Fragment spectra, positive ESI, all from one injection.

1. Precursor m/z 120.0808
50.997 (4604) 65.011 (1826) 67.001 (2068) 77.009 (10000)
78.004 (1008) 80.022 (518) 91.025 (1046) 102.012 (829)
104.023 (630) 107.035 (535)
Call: The ion is C8H10N+. A better scan would help confirm this. Much of the strong signal is not assigned to this ion. Retention 0.6 min.

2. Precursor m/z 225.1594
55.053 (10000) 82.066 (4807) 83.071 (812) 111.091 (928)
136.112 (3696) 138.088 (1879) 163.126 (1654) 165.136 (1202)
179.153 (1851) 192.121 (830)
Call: Tentative composition C12H21N2O2+. Retention 0.6 min.
Annotated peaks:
  55.053 C4H7+ loss of C8H14N2O2
  82.066 C5H8N+ loss of C7H13NO2
  111.091 C6H11N2+ loss of C6H10O2
  136.112 C9H14N+ loss of C3H7NO2
  179.153 C11H19N2+ loss of CH2O2

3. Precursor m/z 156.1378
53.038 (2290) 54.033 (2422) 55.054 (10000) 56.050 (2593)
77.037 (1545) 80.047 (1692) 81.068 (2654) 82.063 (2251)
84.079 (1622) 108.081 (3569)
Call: C9H18NO+; most likely C9H17NO as [M+H]+. No structure assigned. Retention 0.6 min.
Annotated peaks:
  53.038 C4H5+ loss of C5H13NO
  54.033 C3H4N+ loss of C6H14O
  55.054 C4H7+ loss of C5H11NO
  56.050 C3H6N+ loss of C6H12O
  77.037 C6H5+ loss of C3H13NO
  84.079 C5H10N+ loss of C4H8O
  108.081 C7H10N+ loss of C2H8O

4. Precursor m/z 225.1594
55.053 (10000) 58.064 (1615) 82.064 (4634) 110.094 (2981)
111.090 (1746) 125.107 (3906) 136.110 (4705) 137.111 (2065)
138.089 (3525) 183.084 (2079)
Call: Tentative composition C12H21N2O2+. Retention 0.6 min.
Annotated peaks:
  55.053 C4H7+ loss of C8H14N2O2
  58.064 C3H8N+ loss of C9H13NO2
  82.064 C5H8N+ loss of C7H13NO2
  111.090 C6H11N2+ loss of C6H10O2
  125.107 C7H13N2+ loss of C5H8O2

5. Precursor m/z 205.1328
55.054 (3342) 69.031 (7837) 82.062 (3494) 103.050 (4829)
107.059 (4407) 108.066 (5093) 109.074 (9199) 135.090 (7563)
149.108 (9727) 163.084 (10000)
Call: By mass alone: 55.054 C4H7+. Retention 0.6 min.

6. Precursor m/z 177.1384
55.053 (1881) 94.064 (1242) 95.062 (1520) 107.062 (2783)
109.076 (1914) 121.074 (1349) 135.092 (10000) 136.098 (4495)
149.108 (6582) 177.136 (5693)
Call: Formula candidates: C11H17N2+ (score 0.58, explains 88%). The first would be C11H16N2 as [M+H]+. Under C11H17N2+: main product ions: 149.108 C9H13N2+, 135.092 C8H11N2+, 109.076 C6H9N2+, 107.062 C6H7N2+, 95.062 C5H7N2+, 94.064 C6H8N+, 55.053 C4H7+. Neutral losses: C2H4 to 149.108, C3H6 to 135.092, C5H8 to 109.076. Retention 0.7 min.

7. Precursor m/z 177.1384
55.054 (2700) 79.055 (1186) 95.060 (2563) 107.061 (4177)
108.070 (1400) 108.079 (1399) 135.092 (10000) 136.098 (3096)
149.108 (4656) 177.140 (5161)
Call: Formula candidates: C11H17N2+ (score 0.64, explains 78%). The first would be C11H16N2 as [M+H]+. Under C11H17N2+: fragments: 149.108 C9H13N2+, 135.092 C8H11N2+, 107.061 C6H7N2+, 95.060 C5H7N2+, 79.055 C6H7+, 55.054 C4H7+. Neutral losses: C2H4 to 149.108, C3H6 to 135.092. Retention 0.7 min.

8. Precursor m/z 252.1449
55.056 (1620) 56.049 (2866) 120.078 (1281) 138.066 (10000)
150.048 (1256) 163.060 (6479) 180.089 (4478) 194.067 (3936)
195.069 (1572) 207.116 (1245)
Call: By mass alone: 56.049 C3H6N+. Retention 0.7 min.

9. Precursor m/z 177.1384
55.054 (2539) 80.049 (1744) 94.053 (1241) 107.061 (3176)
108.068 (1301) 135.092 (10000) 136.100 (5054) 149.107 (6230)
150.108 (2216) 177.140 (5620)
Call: Formula candidates: C11H17N2+ (score 0.54, explains 73%). The first would be C11H16N2 as [M+H]+. Under C11H17N2+: fragments: 149.107 C9H13N2+, 135.092 C8H11N2+, 107.061 C6H7N2+, 80.049 C5H6N+, 55.054 C4H7+. Neutral losses: C2H4 to 149.107, C3H6 to 135.092. Retention 0.7 min.

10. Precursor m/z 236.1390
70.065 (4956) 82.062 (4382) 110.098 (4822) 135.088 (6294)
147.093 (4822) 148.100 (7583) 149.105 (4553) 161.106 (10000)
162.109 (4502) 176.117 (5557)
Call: Neutral losses: C2H4O2 to 176.117. By mass alone: 110.098 C7H12N+, 70.065 C4H8N+. Retention 0.8 min.

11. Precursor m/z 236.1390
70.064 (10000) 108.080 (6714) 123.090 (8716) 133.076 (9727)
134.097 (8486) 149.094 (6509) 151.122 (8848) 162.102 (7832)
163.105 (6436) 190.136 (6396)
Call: Formula candidates: C12H18N3O2+ (score 0.52, explains 61%). The first would be C12H17N3O2 as [M+H]+. Under C12H18N3O2+: fragment formulas: 162.102 C9H12N3+, 151.122 C9H15N2+, 134.097 C9H12N+, 133.076 C8H9N2+, 108.080 C7H10N+, 70.064 C4H8N+. Retention 0.8 min.

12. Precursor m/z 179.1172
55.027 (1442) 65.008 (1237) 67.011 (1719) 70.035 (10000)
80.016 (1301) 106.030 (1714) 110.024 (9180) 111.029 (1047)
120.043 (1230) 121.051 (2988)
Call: The ion is C10H15N2O+. A better scan would help confirm this. Much of the strong signal is not assigned to this ion. Retention 0.8 min.

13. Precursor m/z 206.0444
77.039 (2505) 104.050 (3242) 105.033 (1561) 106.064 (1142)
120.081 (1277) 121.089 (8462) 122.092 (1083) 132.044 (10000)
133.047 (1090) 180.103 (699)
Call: Tentatively xanthurenic acid, O=C(O)c1cc(O)c2cccc(O)c2n1 (C10H7NO4, [M+H]+). Retention 0.8 min.
Annotated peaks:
  77.039 C6H5+ loss of C4H3NO4
  104.050 C7H6N+ loss of C3H2O4
  105.033 C7H5O+ loss of C3H3NO3
  106.064 C7H8N+ loss of C3O4
  132.044 C8H6NO+ loss of C2H2O3
Possible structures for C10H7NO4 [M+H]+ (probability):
  xanthurenic acid, O=C(O)c1cc(O)c2cccc(O)c2n1 (0.56)
  none of these (0.44)

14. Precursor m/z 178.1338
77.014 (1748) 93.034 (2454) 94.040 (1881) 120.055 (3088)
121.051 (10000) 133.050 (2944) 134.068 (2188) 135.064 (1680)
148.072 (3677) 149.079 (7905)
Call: The ion is C10H16N3+. A better scan would help confirm this. Much of the strong signal is not assigned to this ion. Retention 0.8 min.

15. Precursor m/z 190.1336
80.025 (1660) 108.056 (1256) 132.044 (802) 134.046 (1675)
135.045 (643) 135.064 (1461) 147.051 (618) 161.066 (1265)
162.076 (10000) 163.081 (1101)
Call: Tentative composition C11H16N3+. A better scan would help confirm this. Much of the strong signal is not assigned to this ion. Retention 0.8 min.

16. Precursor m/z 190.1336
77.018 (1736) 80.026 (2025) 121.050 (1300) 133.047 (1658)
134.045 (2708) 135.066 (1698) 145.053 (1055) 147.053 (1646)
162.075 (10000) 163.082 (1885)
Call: Tentative composition C11H16N3+. A better scan would help confirm this. Much of the strong signal is not assigned to this ion. Retention 0.8 min.

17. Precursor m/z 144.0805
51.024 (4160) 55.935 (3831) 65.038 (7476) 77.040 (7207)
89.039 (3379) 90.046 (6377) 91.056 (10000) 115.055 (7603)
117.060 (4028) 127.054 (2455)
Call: The ion is C10H10N+. Retention 0.8 min.
Annotated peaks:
  51.024 C4H3+ loss of C6H7N
  65.038 C5H5+ loss of C5H5N
  77.040 C6H5+ loss of C4H5N
  89.039 C7H5+ loss of C3H5N
  115.055 C9H7+ loss of CH3N
  127.054 C10H7+ loss of NH3

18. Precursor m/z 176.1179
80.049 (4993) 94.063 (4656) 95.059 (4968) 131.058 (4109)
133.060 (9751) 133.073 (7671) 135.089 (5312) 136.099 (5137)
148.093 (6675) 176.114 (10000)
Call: By mass alone: 80.049 C5H6N+. Retention 0.9 min.

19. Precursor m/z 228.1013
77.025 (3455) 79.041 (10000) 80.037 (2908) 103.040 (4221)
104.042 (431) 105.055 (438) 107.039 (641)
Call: Formula candidates: C6H18N3O4S+ (score 0.14, explains 83%). Retention 0.9 min.

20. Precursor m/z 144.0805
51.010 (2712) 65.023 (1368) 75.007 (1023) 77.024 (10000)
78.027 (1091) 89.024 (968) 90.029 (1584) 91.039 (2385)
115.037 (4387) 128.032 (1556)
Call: The ion is C10H10N+. A better scan would help confirm this. Much of the strong signal is not assigned to this ion. Retention 0.9 min.

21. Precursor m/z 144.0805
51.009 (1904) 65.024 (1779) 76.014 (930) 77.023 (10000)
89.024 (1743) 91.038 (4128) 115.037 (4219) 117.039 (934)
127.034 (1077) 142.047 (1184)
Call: The ion is C10H10N+. A better scan would help confirm this. Much of the strong signal is not assigned to this ion. Retention 0.9 min.

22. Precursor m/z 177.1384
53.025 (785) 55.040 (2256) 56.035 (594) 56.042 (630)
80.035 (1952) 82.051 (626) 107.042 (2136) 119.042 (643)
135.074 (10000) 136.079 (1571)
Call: Tentative composition C11H17N2+. A better scan would help confirm this. Much of the strong signal is not assigned to this ion. Retention 0.9 min.

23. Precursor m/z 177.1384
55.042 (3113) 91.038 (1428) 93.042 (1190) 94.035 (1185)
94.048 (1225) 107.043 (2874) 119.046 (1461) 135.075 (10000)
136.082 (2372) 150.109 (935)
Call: Tentative composition C11H17N2+. A better scan would help confirm this. Much of the strong signal is not assigned to this ion. Retention 0.9 min.

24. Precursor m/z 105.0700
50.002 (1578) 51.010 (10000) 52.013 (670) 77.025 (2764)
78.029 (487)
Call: Tentative composition C8H9+. Much of the strong signal is not assigned to this ion. Retention 0.9 min.

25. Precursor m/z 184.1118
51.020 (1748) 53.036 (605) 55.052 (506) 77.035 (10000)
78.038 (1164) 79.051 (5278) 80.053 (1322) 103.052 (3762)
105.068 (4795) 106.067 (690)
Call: Tentative composition C13H14N+. This ion alone may not settle the call. Much of the strong signal is not assigned to this ion. Retention 0.9 min.

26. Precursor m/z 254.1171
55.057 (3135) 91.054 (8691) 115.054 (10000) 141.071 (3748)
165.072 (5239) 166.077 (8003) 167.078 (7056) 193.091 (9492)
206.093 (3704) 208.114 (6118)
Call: C16H16NO2+; most likely C16H15NO2 as [M+H]+. No structure assigned. Much of the strong signal is not assigned to this ion. Retention 0.9 min.

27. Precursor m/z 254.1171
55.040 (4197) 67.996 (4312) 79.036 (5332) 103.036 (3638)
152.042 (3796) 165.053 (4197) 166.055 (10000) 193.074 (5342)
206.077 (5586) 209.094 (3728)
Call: The ion is C16H16NO2+. A better scan would help confirm this. Much of the strong signal is not assigned to this ion. Retention 0.9 min.

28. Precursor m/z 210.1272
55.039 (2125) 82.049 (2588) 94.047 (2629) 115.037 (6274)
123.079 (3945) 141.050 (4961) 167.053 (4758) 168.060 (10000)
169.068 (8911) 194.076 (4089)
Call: The ion is C15H16N+. A better scan would help confirm this. Much of the strong signal is not assigned to this ion. Retention 0.9 min.

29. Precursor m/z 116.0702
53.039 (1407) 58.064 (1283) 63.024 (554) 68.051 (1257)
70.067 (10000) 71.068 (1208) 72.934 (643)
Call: The ion is C5H10NO2+. A better scan would help confirm this. Retention 1.0 min.

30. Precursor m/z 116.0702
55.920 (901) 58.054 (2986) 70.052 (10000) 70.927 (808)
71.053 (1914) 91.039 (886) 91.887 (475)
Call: Tentative composition C5H10NO2+. Much of the strong signal is not assigned to this ion. Retention 1.0 min.

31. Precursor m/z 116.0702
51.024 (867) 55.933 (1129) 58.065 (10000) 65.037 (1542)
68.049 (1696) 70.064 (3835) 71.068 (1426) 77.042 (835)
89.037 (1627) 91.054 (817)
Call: Tentatively Proline, O=C(O)C1CCCN1 (C5H9NO2, [M+H]+). A better scan would help confirm this. Retention 1.0 min.
Annotated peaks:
  51.024 C4H3+ loss of CH7NO2
  58.065 C3H8N+ loss of C2H2O2
  68.049 C4H6N+ loss of CH4O2
  70.064 C4H8N+ loss of CH2O2
Possible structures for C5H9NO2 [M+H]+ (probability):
  Proline, O=C(O)C1CCCN1 (0.52)
  Allylglycine, C=CCC(N)C(=O)O (0.03)
  none of these (0.45)

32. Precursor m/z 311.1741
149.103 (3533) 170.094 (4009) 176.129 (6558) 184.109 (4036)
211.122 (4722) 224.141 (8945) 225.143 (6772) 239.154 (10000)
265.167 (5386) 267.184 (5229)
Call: C19H23N2O2+; most likely C19H22N2O2 as [M+H]+. No structure assigned. Retention 1.0 min.
Annotated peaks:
  211.122 C14H15N2+ loss of C5H8O2
  224.141 C16H18N+ loss of C3H5NO2
  239.154 C16H19N2+ loss of C3H4O2
  265.167 C18H21N2+ loss of CH2O2
  267.184 C18H23N2+ loss of CO2
Possible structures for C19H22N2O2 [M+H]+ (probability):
  Cc1cc2nc3c(nc2cc1C)C1(C(=O)O)CCC3(C)C1(C)C (0.38)
  none of these (0.62)

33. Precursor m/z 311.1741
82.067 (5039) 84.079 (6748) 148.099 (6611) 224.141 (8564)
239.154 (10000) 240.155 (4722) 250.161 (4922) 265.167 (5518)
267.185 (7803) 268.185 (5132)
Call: C19H23N2O2+; most likely C19H22N2O2 as [M+H]+. No structure assigned. Retention 1.0 min.

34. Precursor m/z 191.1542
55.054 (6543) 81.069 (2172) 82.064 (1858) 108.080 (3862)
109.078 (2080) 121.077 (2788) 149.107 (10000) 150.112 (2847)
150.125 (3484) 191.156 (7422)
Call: Tentative composition C12H19N2+. The call may need more than this one scan. Retention 1.0 min.
Annotated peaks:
  55.054 C4H7+ loss of C8H12N2
  81.069 C6H9+ loss of C6H10N2
  82.064 C5H8N+ loss of C7H11N
  108.080 C7H10N+ loss of C5H9N
  121.077 C7H9N2+ loss of C5H10
  149.107 C9H13N2+ loss of C3H6
  191.156 C12H19N2+ precursor

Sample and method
Study organism: Marine sponges, algae and tunicates
Study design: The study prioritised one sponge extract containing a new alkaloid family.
Extract: n-BuOH partition of EtOH extract
Material: marine sponge n-BuOH extract
Method: UPLC-QTOF MS/MS, Agilent 6545
Study: Marine Specimens Lab
